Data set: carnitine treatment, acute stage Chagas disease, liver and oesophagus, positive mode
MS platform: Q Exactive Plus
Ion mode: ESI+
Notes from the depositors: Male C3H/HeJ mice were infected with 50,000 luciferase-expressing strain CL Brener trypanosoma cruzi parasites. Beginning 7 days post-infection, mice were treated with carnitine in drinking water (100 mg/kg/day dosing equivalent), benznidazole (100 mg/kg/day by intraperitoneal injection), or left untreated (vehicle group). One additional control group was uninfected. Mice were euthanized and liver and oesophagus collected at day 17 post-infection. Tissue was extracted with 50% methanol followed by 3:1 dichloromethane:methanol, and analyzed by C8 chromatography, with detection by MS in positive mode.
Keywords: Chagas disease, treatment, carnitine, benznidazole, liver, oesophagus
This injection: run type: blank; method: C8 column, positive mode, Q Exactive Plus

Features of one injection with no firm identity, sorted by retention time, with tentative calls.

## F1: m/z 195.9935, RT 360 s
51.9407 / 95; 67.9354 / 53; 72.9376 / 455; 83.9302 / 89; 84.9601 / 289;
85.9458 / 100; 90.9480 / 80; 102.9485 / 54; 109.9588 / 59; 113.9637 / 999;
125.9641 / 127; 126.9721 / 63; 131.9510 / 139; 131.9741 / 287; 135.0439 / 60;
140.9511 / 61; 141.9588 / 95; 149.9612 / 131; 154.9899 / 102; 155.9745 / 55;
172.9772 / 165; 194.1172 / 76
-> Likely inorganic or metal-containing ion. Estimated probability 0.80.

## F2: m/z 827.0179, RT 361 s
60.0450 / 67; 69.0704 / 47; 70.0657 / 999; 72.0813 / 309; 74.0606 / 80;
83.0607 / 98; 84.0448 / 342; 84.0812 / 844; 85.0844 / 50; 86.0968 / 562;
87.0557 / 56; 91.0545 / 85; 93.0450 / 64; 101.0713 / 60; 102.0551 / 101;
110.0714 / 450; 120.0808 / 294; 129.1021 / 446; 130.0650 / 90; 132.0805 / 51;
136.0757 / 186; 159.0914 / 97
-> Small ions: 159.0914 C10H11N2+, 136.0757 C8H10NO+, 132.0805 C9H10N+, 130.0650 C9H8N+, 120.0808 C8H10N+, 110.0714 C5H8N3+, 102.0551 C4H8NO2+, 101.0713 C4H9N2O+, 93.0450 C5H5N2+, 91.0545 C7H7+, 87.0557 C3H7N2O+, 86.0968 C5H12N+, 84.0812 C5H10N+, 84.0448 C4H6NO+, 83.0607 C4H7N2+, 74.0606 C3H8NO+, 72.0813 C4H10N+, 70.0657 C4H8N+, 60.0450 C2H6NO+. Commonly read as 136.0757 (tyrosine immonium), 120.0808 (phenylalanine immonium), 110.0714 (histidine immonium), though other structures fit. No formula scored well. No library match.

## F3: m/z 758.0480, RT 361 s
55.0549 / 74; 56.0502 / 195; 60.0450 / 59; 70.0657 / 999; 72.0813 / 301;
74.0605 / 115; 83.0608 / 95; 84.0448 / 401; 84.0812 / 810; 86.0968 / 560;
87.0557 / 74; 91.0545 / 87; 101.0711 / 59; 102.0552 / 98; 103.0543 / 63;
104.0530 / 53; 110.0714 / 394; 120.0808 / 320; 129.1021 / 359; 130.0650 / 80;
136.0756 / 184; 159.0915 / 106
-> Small ions: 159.0915 C10H11N2+, 130.0650 C9H8N+, 120.0808 C8H10N+, 110.0714 C5H8N3+, 103.0543 C8H7+, 102.0552 C4H8NO2+, 101.0711 C4H9N2O+, 91.0545 C7H7+, 87.0557 C3H7N2O+, 86.0968 C5H12N+, 84.0812 C5H10N+, 84.0448 C4H6NO+, 83.0608 C4H7N2+, 74.0605 C3H8NO+, 72.0813 C4H10N+, 70.0657 C4H8N+, 60.0450 C2H6NO+, 56.0502 C3H6N+, 55.0549 C4H7+. Commonly read as 120.0808 (phenylalanine immonium), 110.0714 (histidine immonium), 84.0812 (lysine or pipecolate immonium), though other structures fit. No formula scored well. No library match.

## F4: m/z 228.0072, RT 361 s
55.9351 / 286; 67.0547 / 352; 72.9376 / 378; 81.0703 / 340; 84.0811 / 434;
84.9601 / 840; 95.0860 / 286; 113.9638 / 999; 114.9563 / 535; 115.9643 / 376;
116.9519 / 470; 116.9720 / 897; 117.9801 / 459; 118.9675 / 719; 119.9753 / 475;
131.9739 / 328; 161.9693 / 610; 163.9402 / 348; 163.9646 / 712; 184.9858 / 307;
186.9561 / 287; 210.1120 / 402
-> Likely inorganic or metal-containing ion. Estimated probability 0.80.

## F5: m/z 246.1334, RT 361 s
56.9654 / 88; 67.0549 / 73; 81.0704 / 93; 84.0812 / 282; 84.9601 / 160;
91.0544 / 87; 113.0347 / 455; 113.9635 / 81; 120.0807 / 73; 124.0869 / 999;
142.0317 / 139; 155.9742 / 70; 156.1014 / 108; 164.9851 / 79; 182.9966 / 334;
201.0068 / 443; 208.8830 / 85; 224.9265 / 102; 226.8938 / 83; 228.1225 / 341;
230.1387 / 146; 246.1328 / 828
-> Composition C11H20NO5+; not identified further. This scan alone may not settle the call.

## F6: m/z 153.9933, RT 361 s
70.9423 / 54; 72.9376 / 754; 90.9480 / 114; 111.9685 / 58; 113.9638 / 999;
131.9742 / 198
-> Likely inorganic or metal-containing ion. Estimated probability 0.80.

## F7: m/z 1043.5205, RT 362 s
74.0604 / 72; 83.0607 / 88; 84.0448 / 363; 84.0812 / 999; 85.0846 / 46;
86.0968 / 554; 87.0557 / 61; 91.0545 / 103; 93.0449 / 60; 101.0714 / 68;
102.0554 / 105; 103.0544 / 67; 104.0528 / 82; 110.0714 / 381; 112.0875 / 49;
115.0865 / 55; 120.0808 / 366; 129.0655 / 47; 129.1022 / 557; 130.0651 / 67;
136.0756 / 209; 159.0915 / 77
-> Small ions: 159.0915 C10H11N2+, 130.0651 C9H8N+, 120.0808 C8H10N+, 115.0865 C5H11N2O+, 110.0714 C5H8N3+, 103.0544 C8H7+, 102.0554 C4H8NO2+, 101.0714 C4H9N2O+, 93.0449 C5H5N2+, 91.0545 C7H7+, 87.0557 C3H7N2O+, 86.0968 C5H12N+, 84.0812 C5H10N+, 84.0448 C4H6NO+, 83.0607 C4H7N2+, 74.0604 C3H8NO+. Commonly read as 120.0808 (phenylalanine immonium), 110.0714 (histidine immonium), 86.0968 (leucine or isoleucine immonium), though other structures fit. No formula scored well. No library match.

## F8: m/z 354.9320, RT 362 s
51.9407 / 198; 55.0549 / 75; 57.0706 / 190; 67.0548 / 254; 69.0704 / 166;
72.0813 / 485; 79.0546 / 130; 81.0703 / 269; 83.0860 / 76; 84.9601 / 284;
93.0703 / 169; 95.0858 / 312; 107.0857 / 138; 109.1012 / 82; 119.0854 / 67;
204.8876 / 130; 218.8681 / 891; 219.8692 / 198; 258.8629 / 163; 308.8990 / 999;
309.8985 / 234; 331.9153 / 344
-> Likely inorganic or metal-containing ion. This scan alone may not settle the call. Estimated probability 0.78.

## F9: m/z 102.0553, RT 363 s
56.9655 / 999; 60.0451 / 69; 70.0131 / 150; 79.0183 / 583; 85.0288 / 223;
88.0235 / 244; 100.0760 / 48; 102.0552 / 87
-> Tentative composition C4H8NO2+. Some main peaks are unassigned, so the spectrum may be mixed.

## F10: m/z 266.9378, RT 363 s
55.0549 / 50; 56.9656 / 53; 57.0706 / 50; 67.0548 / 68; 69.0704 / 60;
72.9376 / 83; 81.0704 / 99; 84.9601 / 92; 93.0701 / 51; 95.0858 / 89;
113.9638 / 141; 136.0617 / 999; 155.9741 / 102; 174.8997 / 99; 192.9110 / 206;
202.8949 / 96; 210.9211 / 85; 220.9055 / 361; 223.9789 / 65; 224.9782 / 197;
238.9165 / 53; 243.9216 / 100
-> Likely inorganic or metal-containing ion. This scan alone may not settle the call. Estimated probability 0.78.

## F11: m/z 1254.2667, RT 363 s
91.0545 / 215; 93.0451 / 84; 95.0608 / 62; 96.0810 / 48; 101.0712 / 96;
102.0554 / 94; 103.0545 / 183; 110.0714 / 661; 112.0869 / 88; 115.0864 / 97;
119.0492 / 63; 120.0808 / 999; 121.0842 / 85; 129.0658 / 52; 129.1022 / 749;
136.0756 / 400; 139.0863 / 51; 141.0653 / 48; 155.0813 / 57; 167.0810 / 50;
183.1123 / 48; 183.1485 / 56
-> Small ions: 129.1022 C6H13N2O+, 129.0658 C5H9N2O2+, 120.0808 C8H10N+, 115.0864 C5H11N2O+, 112.0869 C5H10N3+, 110.0714 C5H8N3+, 103.0545 C8H7+, 102.0554 C4H8NO2+, 101.0712 C4H9N2O+, 95.0608 C5H7N2+, 93.0451 C5H5N2+, 91.0545 C7H7+. Commonly read as 120.0808 (phenylalanine immonium), 110.0714 (histidine immonium), 91.0545 (benzyl or tropylium), though other structures fit. No formula scored well. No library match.

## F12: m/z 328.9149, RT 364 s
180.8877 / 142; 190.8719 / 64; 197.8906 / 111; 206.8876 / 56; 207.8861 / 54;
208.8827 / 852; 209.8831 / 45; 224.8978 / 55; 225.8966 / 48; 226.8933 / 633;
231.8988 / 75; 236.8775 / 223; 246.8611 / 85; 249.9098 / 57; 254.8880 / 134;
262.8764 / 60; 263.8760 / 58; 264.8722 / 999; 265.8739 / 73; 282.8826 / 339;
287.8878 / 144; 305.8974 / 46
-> Likely inorganic or metal-containing ion. Estimated probability 0.80.

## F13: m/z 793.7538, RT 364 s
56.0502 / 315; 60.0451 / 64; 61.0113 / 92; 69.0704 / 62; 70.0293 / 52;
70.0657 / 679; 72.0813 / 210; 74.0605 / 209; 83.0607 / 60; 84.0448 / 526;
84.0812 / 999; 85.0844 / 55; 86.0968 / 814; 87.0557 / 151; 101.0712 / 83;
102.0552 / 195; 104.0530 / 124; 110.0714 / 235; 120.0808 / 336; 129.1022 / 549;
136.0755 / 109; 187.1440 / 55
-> Small ions: 120.0808 C8H10N+, 110.0714 C5H8N3+, 102.0552 C4H8NO2+, 101.0712 C4H9N2O+, 87.0557 C3H7N2O+, 86.0968 C5H12N+, 84.0812 C5H10N+, 84.0448 C4H6NO+, 83.0607 C4H7N2+, 74.0605 C3H8NO+, 72.0813 C4H10N+, 70.0657 C4H8N+, 70.0293 C3H4NO+, 69.0704 C5H9+, 60.0451 C2H6NO+, 56.0502 C3H6N+. Commonly read as 120.0808 (phenylalanine immonium), 110.0714 (histidine immonium), 86.0968 (leucine or isoleucine immonium), though other structures fit. No formula scored well. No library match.

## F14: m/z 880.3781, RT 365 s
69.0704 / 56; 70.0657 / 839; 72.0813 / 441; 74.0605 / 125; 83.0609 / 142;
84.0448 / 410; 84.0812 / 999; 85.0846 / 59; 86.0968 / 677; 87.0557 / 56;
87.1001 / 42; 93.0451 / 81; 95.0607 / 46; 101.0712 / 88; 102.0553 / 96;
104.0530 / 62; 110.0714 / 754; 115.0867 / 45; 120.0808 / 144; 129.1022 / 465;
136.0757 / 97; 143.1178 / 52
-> Small ions: 136.0757 C8H10NO+, 129.1022 C6H13N2O+, 120.0808 C8H10N+, 110.0714 C5H8N3+, 102.0553 C4H8NO2+, 101.0712 C4H9N2O+, 93.0451 C5H5N2+, 87.0557 C3H7N2O+, 86.0968 C5H12N+, 84.0812 C5H10N+, 84.0448 C4H6NO+, 83.0609 C4H7N2+, 74.0605 C3H8NO+, 72.0813 C4H10N+, 70.0657 C4H8N+, 69.0704 C5H9+. Commonly read as 110.0714 (histidine immonium), 86.0968 (leucine or isoleucine immonium), 84.0812 (lysine or pipecolate immonium), though other structures fit. No formula scored well. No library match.

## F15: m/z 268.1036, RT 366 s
57.0705 / 88 "C4H9+"; 67.0548 / 72 "C5H7+"; 69.0705 / 63 "C5H9+"; 71.0863 / 59 "C5H11+"; 72.9376 / 96;
81.0703 / 89 "C6H9+"; 84.9601 / 210; 93.0701 / 65 "C7H9+"; 95.0859 / 104 "C7H11+"; 113.9638 / 141;
131.9742 / 61; 136.0617 / 999 "C5H6N5+"; 155.9746 / 66; 174.9001 / 70; 190.9149 / 65;
192.9111 / 140; 202.8954 / 70; 210.9214 / 87; 220.9053 / 267; 243.9221 / 61;
246.9047 / 61; 268.1035 / 132 "C10H14N5O4+ (precursor)"
-> Tentatively Adenosine, Nc1ncnc2c1ncn2C1OC(CO)C(O)C1O or a related isomer (C10H13N5O4, [M+H]+). Estimated probability 0.52.
Chance of each structure for C10H13N5O4 [M+H]+: Adenosine, Nc1ncnc2c1ncn2C1OC(CO)C(O)C1O 11%; other 89%

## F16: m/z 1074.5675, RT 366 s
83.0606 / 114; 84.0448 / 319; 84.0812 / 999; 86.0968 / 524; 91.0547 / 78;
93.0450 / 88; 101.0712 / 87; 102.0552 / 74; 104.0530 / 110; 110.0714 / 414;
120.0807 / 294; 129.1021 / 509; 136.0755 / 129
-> Small ions: 120.0807 C8H10N+, 110.0714 C5H8N3+, 102.0552 C4H8NO2+, 101.0712 C4H9N2O+, 93.0450 C5H5N2+, 91.0547 C7H7+, 86.0968 C5H12N+, 84.0812 C5H10N+, 84.0448 C4H6NO+, 83.0606 C4H7N2+. Commonly read as 120.0807 (phenylalanine immonium), 110.0714 (histidine immonium), 86.0968 (leucine or isoleucine immonium), though other structures fit. No formula scored well. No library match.

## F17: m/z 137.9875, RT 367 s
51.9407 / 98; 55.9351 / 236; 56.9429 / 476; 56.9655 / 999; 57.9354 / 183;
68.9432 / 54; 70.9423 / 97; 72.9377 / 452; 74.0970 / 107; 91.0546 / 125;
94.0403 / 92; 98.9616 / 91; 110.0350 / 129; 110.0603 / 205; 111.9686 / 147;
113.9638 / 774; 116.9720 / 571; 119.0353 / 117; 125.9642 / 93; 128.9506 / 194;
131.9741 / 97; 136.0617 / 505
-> Likely inorganic or metal-containing ion. This scan alone may not settle the call. Estimated probability 0.78.

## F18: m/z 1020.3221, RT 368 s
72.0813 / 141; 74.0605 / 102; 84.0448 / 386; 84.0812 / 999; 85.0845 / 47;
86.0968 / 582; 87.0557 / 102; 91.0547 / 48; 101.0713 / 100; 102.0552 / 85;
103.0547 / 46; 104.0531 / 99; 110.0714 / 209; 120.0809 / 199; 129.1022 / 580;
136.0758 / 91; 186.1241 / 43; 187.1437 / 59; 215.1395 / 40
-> Small ions: 136.0758 C8H10NO+, 129.1022 C6H13N2O+, 120.0809 C8H10N+, 110.0714 C5H8N3+, 102.0552 C4H8NO2+, 101.0713 C4H9N2O+, 87.0557 C3H7N2O+, 86.0968 C5H12N+, 84.0812 C5H10N+, 84.0448 C4H6NO+, 74.0605 C3H8NO+, 72.0813 C4H10N+. Commonly read as 120.0809 (phenylalanine immonium), 110.0714 (histidine immonium), 86.0968 (leucine or isoleucine immonium), though other structures fit. No formula scored well. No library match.

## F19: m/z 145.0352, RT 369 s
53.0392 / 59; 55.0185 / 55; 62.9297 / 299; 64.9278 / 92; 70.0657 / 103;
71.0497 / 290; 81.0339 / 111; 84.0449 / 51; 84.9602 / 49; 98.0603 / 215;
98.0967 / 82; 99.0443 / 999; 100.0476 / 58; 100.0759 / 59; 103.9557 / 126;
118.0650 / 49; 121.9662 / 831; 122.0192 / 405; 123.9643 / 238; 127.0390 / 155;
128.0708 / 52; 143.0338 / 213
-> Likely inorganic or metal-containing ion. This scan alone may not settle the call. Estimated probability 0.78.

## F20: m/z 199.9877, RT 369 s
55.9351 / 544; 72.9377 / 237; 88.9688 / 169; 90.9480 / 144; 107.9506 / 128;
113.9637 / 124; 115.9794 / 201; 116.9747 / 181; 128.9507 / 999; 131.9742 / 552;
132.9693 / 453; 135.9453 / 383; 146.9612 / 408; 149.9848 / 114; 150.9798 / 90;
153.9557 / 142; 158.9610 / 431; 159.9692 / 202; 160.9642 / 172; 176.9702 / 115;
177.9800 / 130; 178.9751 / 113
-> Likely inorganic or metal-containing ion. Estimated probability 0.80.

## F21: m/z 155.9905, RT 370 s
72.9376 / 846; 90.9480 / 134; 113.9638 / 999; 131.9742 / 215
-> Likely inorganic or metal-containing ion. Estimated probability 0.80.

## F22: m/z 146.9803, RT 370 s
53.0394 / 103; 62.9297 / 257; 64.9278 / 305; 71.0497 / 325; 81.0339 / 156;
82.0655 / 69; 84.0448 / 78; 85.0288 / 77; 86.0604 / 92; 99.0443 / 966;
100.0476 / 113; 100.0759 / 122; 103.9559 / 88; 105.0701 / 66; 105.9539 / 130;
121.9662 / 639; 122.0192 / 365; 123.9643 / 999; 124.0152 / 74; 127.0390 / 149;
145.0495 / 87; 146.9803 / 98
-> Likely inorganic or metal-containing ion. This scan alone may not settle the call. Estimated probability 0.78.
